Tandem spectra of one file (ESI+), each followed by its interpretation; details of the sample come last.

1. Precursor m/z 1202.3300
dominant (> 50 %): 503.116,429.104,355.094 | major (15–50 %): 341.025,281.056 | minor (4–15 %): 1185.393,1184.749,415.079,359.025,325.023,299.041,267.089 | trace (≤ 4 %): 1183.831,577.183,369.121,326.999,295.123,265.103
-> Reads as siloxane background ion. This scan alone may not settle the call. Estimated probability 0.93. Retention 25.9 min.

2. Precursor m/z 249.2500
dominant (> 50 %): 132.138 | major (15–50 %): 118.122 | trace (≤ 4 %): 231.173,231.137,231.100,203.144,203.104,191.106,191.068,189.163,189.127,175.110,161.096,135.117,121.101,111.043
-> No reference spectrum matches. No confident formula. Retention 28.7 min.

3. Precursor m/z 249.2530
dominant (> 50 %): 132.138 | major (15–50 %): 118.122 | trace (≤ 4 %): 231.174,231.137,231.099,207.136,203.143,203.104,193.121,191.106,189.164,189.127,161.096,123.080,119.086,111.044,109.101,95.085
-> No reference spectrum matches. No confident formula. By mass alone: 132.138 C7H18NO+, 118.122 C6H16NO+. Retention 28.0 min.

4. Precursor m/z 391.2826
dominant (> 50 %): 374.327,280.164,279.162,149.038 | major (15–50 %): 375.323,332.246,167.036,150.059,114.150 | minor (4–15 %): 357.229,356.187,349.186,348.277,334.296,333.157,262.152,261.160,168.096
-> C24H39O4+; most likely C24H38O4 as [M+H]+. No structure assigned. Retention 28.8 min.

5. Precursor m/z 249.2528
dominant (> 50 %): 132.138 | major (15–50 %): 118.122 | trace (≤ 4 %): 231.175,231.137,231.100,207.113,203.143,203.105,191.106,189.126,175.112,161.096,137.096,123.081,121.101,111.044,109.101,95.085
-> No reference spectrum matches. No confident formula. By mass alone: 132.138 C7H18NO+, 118.122 C6H16NO+. Retention 28.4 min.

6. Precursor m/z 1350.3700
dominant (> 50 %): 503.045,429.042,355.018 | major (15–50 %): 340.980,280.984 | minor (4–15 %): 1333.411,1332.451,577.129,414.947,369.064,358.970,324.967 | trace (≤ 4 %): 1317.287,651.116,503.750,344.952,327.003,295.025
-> Reads as siloxane background ion. This scan alone may not settle the call. Estimated probability 0.93. Retention 26.5 min.

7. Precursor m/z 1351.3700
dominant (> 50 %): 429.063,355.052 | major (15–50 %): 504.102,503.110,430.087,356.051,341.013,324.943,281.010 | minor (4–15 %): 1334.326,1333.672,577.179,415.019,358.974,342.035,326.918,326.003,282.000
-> Reads as siloxane background ion. This scan alone may not settle the call. Estimated probability 0.93. Retention 26.4 min.

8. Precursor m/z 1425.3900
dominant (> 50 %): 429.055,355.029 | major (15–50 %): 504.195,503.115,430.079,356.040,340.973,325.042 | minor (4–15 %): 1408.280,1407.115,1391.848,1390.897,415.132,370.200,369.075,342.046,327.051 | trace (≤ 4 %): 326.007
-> Reads as siloxane background ion. This scan alone may not settle the call. Estimated probability 0.93. Retention 26.7 min.

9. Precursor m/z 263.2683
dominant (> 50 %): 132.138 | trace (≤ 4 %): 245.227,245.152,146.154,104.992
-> Best ion formula, uncertain: C14H35N2O2+. Estimated probability 0.74. Retention 26.1 min.
Assigned peaks: 132.138 = C7H18NO+ (loss of C7H17NO)

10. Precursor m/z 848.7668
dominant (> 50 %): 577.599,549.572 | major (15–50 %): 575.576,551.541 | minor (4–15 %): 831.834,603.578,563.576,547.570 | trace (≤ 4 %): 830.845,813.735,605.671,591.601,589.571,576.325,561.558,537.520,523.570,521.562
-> The ion is C53H102NO6+. This scan alone may not settle the call. Retention 27.9 min.

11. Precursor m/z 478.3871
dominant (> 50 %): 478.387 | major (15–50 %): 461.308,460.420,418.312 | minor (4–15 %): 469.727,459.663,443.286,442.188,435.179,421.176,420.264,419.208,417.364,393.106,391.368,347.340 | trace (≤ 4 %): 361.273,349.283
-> Best ion formula, uncertain: C29H52NO4+. This scan alone may not settle the call. Retention 30.1 min.

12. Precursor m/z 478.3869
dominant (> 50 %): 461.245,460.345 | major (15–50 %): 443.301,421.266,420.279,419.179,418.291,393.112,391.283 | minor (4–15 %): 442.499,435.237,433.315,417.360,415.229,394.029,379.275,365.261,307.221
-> Best ion formula, uncertain: C29H52NO4+. This scan alone may not settle the call. Retention 29.4 min.

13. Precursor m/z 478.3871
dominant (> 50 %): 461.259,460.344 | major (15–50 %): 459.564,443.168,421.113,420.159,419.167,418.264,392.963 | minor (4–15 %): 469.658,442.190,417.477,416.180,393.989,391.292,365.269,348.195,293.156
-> Best ion formula, uncertain: C29H52NO4+. This scan alone may not settle the call. Retention 28.8 min.

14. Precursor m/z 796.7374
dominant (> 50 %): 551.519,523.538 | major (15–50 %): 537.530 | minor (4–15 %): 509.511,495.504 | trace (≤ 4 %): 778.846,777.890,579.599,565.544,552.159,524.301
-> Best ion formula, uncertain: C49H98NO6+. Much of the strong signal is not assigned to this ion. Retention 27.7 min.

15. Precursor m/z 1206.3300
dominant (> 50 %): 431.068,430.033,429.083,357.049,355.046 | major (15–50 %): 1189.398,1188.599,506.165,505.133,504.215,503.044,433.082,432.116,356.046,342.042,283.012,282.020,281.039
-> Reads as siloxane background ion. This scan alone may not settle the call. Estimated probability 0.93. Retention 25.9 min.

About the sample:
MS platform: LTQ Velos ETD
Run type: blank
Method: LC-MS/MS lipidomics, positive mode
Study: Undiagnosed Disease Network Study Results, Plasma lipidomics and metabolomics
